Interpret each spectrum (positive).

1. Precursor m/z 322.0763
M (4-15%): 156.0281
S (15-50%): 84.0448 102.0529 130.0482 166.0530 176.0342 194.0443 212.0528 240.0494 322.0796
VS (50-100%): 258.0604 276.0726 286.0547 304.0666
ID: C11H16NO10+; most likely C11H15NO10 as [M+H]+. No structure assigned. Likely class: Carboxylic acids and derivatives. Eluted at 0.6 min.
Chance of each structure for C11H15NO10 [M+H]+: O=C(O)CCC(NC(=O)CC(O)(CC(=O)O)C(=O)O)C(=O)O, p=0.19; O=C(O)CCC(NC(=O)C(O)(CC(=O)O)CC(=O)O)C(=O)O, p=0.06; not listed, p=0.75

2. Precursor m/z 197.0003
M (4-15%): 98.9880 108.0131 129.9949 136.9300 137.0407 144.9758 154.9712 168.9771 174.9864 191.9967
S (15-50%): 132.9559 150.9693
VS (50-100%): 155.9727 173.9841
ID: Likely inorganic or metal-containing ion. Eluted at 0.4 min.

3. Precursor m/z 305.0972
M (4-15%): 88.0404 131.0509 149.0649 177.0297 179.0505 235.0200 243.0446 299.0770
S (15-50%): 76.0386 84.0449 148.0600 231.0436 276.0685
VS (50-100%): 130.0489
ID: C11H17N2O8+; most likely C11H16N2O8 as [M+H]+. No structure assigned. Eluted at 0.7 min.
Chance of each structure for C11H16N2O8 [M+H]+: spaglumic acid, CC(=O)NC(CC(=O)O)C(=O)NC(CCC(=O)O)C(=O)O, p=0.13; CC(=O)NC(CC(=O)NC(CCC(=O)O)C(=O)O)C(=O)O, p=0.08; not listed, p=0.79

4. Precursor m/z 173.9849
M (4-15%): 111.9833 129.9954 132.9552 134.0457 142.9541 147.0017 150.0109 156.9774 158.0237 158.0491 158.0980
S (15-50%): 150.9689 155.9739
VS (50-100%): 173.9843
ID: C5H4NO4S+; most likely C5H3NO4S as [M+H]+. No structure assigned. Eluted at 0.4 min.

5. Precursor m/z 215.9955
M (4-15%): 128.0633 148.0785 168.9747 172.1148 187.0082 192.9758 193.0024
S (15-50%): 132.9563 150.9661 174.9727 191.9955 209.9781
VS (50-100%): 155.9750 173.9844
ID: Likely inorganic or metal-containing ion. Eluted at 0.4 min.

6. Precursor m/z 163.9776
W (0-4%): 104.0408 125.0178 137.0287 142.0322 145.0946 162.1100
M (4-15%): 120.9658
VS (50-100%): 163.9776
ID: Ion formula probably C2H7KNO3S+. This ion alone may not settle the call. Eluted at 0.3 min.

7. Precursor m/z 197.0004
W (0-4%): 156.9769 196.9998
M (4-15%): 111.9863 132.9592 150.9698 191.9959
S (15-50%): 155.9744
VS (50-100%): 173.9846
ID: Likely inorganic or metal-containing ion. Eluted at 1.0 min.

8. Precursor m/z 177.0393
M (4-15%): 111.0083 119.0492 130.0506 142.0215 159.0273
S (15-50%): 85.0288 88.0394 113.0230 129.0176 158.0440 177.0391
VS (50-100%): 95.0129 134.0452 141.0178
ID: Ion formula probably C6H9O6+. Eluted at 0.3 min.
Chance of each structure for C6H8O6 [M+H]+: Ascorbic acid, O=C1OC(C(O)CO)C(O)=C1O, p=0.11; not listed, p=0.89

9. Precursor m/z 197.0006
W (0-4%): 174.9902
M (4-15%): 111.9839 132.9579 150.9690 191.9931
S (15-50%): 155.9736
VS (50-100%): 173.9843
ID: Likely inorganic or metal-containing ion. Eluted at 1.5 min.

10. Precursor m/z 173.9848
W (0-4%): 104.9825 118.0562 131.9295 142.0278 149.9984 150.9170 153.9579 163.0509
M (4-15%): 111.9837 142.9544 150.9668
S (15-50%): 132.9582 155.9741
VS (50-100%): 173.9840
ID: Likely inorganic or metal-containing ion. Eluted at 1.0 min.

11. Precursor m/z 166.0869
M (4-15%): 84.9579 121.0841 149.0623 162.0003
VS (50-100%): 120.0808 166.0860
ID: Likely Phenylalanine, NC(Cc1ccccc1)C(=O)O (C9H11NO2, [M+H]+). A better scan would help confirm this. Eluted at 1.0 min.
Chance of each structure for C9H11NO2 [M+H]+: Phenylalanine, NC(Cc1ccccc1)C(=O)O, p=0.70; not listed, p=0.30

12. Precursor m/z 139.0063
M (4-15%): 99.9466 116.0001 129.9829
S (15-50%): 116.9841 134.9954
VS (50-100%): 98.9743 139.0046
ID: Likely inorganic or metal-containing ion. Eluted at 1.6 min.

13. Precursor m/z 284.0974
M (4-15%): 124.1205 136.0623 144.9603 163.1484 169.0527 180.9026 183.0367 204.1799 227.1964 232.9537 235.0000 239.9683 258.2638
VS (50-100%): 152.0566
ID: C10H14N5O5+; most likely C10H13N5O5 as [M+H]+. No structure assigned. Likely class: Purine nucleosides. A better scan would help confirm this. Eluted at 0.9 min.
Chance of each structure for C10H13N5O5 [M+H]+: Guanosine, Nc1nc2c(ncn2C2OC(CO)C(O)C2O)c(=O)[nH]1, p=0.11; Crotonoside, Nc1nc(O)nc2c1ncn2C1OC(CO)C(O)C1O, p=0.04; not listed, p=0.85

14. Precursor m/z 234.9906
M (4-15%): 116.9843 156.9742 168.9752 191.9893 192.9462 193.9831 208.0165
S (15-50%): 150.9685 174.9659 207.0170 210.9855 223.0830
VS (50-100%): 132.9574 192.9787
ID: Ion formula probably C9H9Cl2O3+. A better scan would help confirm this. Some main peaks are unassigned, so the spectrum may be mixed. Eluted at 1.3 min.

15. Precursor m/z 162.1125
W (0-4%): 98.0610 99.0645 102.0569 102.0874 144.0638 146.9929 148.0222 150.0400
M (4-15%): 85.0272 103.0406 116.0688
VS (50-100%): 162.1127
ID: Ion formula C7H16NO3+; adduct and structure open. A better scan would help confirm this. Eluted at 0.3 min.

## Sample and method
MS platform: maXis
Run type: pooled QC
Dataset: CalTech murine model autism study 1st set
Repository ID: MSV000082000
